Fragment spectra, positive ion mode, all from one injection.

MsmsSpectrum(Spectrum="F1", Pepmass=757.3724, mz=[157.099, 185.097, 201.117, 217.080, 227.102, 282.138, 324.155, 340.189, 411.188, 524.267, 670.342, 754.363, 755.364, 757.372], rel_int=[15, 7, 7, 7, 13, 7, 7, 6, 16, 16, 8, 13, 10, 100], annotation=["", "C13H13O+", "", "", "", "C17H18N2O2+•", "", "", "", "", "C29H48N7O11+ loss of C3H5NO2", "", "", "C32H53N8O13+ precursor"])
Call: Ion C32H53N8O13+, likely [M+H]+ of C32H52N8O13; structure open. A better scan would help confirm this. Observed at 139 s.

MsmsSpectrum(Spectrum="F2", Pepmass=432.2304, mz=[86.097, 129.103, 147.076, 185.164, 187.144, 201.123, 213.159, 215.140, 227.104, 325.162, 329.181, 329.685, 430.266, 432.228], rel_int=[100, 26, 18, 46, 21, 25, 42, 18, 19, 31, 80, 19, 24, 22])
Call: Low-mass fragments fit 129.103 C6H13N2O+, 86.097 C5H12N+. Observed at 152 s.

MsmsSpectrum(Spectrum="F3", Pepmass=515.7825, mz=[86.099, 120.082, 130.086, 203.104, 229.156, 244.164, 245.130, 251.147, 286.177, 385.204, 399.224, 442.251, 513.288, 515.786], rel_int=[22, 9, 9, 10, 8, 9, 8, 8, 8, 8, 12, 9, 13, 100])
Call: Low-mass fragments fit 120.082 C8H10N+. Observed at 170 s.

MsmsSpectrum(Spectrum="F4", Pepmass=533.2720, mz=[86.098, 87.056, 120.080, 129.103, 157.098, 234.123, 263.137, 271.140, 390.213, 418.206, 419.210, 466.769, 531.294, 533.276], rel_int=[38, 38, 29, 69, 64, 57, 27, 100, 48, 80, 33, 27, 30, 79], annotation=["", "C3H7N2O+", "C8H10N+", "C6H13N2O+", "C7H13N2O2+", "", "", "", "C16H30N4O7+•", "", "", "", "", "C25H37N6O7+ precursor"])
Call: Tentative composition C25H37N6O7+. Observed at 174 s.
Structure candidates for C25H36N6O7 [M+H]+, most likely first: CC(C)C(NC(=O)CN)C(=O)NC(CC(N)=O)C(=O)NC(Cc1ccccc1)C(=O)N1CCCC1C(=O)O: 11%; CCC(N)C(=O)NC(C)C(=O)NC(CC(N)=O)C(=O)NC(Cc1ccccc1)C(=O)N1CCCC1C(=O)O (in silico): 6%; something else: 83%

MsmsSpectrum(Spectrum="F5", Pepmass=769.4458, mz=[183.146, 197.128, 203.103, 229.153, 240.134, 258.145, 339.209, 357.210, 413.240, 414.242, 567.352, 766.356, 767.364, 769.445], rel_int=[19, 9, 76, 12, 23, 18, 10, 18, 38, 10, 9, 11, 10, 100], annotation=["", "C8H15N5O+•", "C8H15N2O4+", "", "", "", "C21H27N2O2+", "", "", "", "", "", "", "C35H61N8O11+ precursor"])
Call: Tentative composition C35H61N8O11+. Observed at 177 s.

MsmsSpectrum(Spectrum="F6", Pepmass=536.2720, mz=[120.081, 129.103, 215.137, 271.141, 276.136, 294.144, 353.180, 371.198, 373.178, 390.212, 418.206, 534.257, 534.292, 536.271], rel_int=[55, 48, 54, 36, 22, 33, 27, 25, 25, 24, 31, 21, 24, 100], annotation=["C8H10N+", "C6H13N2O+", "", "", "C14H18N3O3+", "", "", "C21H27N2O4+ loss of C4H11N3O4", "C20H25N2O5+ loss of C5H13N3O3", "", "C17H30N4O8+•", "", "", "C25H38N5O8+ precursor"])
Call: Tentative composition C25H38N5O8+. Observed at 183 s.

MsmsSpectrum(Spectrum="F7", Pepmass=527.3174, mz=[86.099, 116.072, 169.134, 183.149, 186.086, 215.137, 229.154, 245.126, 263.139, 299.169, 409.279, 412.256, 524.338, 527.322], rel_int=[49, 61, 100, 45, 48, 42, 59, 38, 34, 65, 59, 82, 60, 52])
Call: No confident match or formula. Observed at 186 s.

MsmsSpectrum(Spectrum="F8", Pepmass=524.3450, mz=[86.099, 116.072, 169.135, 170.139, 197.128, 213.164, 310.210, 312.191, 381.280, 409.282, 410.280, 521.237, 522.269, 524.344], rel_int=[23, 29, 69, 12, 57, 15, 25, 76, 15, 42, 17, 13, 13, 100], annotation=["", "C5H10NO2+", "C9H17N2O+", "", "C8H15N5O+•", "C16H21+", "C11H28N5O5+", "", "C24H35N3O+•", "C21H37N4O4+ loss of C5H9NO2", "", "", "", "C26H46N5O6+ precursor"])
Call: Ion C26H46N5O6+, likely [M+H]+ of C26H45N5O6; structure open. Likely class: Polypeptides. Observed at 187 s.
Structure candidates for C26H45N5O6 [M+H]+, most likely first: CC(C)CC(NC(=O)C(N)C(C)C)C(=O)N1CCCC1C(=O)NC(C(=O)N1CCCC1C(=O)O)C(C)C: 9%; CCC(C)C(NC(=O)C(N)C(C)C)C(=O)N1CCCC1C(=O)NC(C(=O)N1CCCC1C(=O)O)C(C)C (in silico): 3%; something else: 88%

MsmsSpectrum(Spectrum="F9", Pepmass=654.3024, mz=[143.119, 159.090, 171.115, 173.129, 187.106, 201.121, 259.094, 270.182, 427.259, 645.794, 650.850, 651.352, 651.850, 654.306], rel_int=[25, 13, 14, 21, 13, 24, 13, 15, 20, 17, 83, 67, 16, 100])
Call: Low-mass fragments fit 143.119 C7H15N2O+. Observed at 191 s.

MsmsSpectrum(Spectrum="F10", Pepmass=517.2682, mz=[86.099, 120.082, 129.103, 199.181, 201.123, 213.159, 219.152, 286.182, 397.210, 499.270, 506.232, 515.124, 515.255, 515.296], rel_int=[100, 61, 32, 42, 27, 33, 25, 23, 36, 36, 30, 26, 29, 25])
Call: Low-mass fragments fit 129.103 C6H13N2O+, 120.082 C8H10N+. Observed at 197 s.

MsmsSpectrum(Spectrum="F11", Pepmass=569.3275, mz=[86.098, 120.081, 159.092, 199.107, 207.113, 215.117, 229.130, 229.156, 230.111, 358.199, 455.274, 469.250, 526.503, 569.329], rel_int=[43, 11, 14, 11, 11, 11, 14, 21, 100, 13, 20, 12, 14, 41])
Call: Low-mass fragments fit 159.092 C10H11N2+, 120.081 C8H10N+. Observed at 198 s.

MsmsSpectrum(Spectrum="F12", Pepmass=641.3853, mz=[86.095, 155.083, 243.136, 284.125, 302.134, 415.216, 416.219, 510.292, 632.349, 638.339, 639.011, 639.323, 639.418, 641.386], rel_int=[14, 26, 13, 62, 16, 100, 16, 13, 15, 19, 13, 14, 16, 97], annotation=["", "", "C12H15N6+", "C12H18N3O5+", "", "C13H31N6O9+", "", "C24H40N5O7+ loss of C6H13NO2", "", "", "", "", "", "C30H53N6O9+ precursor"])
Call: Tentative composition C30H53N6O9+. Observed at 199 s.
Structure candidates for C30H52N6O9 [M+H]+, most likely first: CCC(CC)NC(=O)NC(C(=O)N1CCCC(C(=O)NC)C1C(=O)NC(CC(=O)O)C(=O)NC(CC(C)C)C(=O)O)C(C)(C)C: 11%; CCC(CC)C(=O)NC(CCCCN)C(=O)NC(CC(=O)N1CCCC1)C(=O)NC(CC(=O)O)C(=O)NC(CC(C)C)C(=O)O: 9%; CCC(CC)NC(=O)NC(C(=O)NC(CC(=O)N1CCCC1)C(=O)NC(CC(=O)O)C(=O)NC(CC(C)C)C(=O)O)C(C)(C)C: 9%; something else: 71%

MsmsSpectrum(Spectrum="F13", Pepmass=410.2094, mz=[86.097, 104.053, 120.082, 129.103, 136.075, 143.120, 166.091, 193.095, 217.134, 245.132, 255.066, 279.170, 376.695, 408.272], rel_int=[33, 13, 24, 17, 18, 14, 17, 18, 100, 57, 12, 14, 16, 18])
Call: Low-mass fragments fit 129.103 C6H13N2O+, 120.082 C8H10N+, 86.097 C5H12N+. Observed at 202 s.

MsmsSpectrum(Spectrum="F14", Pepmass=453.1797, mz=[86.099, 87.057, 104.054, 120.081, 146.063, 157.135, 174.058, 200.068, 221.092, 229.154, 246.076, 263.105, 280.131, 289.109], rel_int=[31, 31, 34, 40, 65, 39, 55, 50, 25, 28, 30, 31, 100, 36], annotation=["", "C3H7N2O+", "C4H10NS+", "C8H10N+", "", "", "C7H12NO2S+", "C7H10N3O4+", "C11H13N2O3+", "", "", "", "C13H18N3O4+ loss of C7H11NO2S", ""])
Call: Tentative composition C20H29N4O6S+. Observed at 205 s.
Structure candidates for C20H28N4O6S [M+H]+, most likely first: CSCCC(NC(C)=O)C(=O)NC(CC(N)=O)C(=O)NC(Cc1ccccc1)C(=O)O (in silico): 9%; CSCCC(NC(C)=O)C(=O)NC(Cc1ccccc1)C(=O)NC(CC(N)=O)C(=O)O (in silico): 6%; CSCCC(NC(C)=O)C(=O)NC(CC(=O)O)C(=O)NC(Cc1ccccc1)C(N)=O: 4%; something else: 81%

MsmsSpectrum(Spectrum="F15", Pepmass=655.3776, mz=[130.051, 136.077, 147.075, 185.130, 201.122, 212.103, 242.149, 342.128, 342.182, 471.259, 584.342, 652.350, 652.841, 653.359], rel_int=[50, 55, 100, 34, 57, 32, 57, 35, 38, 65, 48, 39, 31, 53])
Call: Low-mass fragments fit 130.051 C5H8NO3+. Observed at 213 s.

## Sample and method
Source: Mus musculus
Mass spectrometer: maXis
Time: 11 months
Treatment: high-fat diet
Method: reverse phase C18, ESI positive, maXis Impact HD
Genotype: Iga knockout
Antibiotics: none
Health: SI, NASH, obese, no IgA
Extract: ethanol-water (9:1)
Material: feces
Strain: C57Bl/6
Dataset: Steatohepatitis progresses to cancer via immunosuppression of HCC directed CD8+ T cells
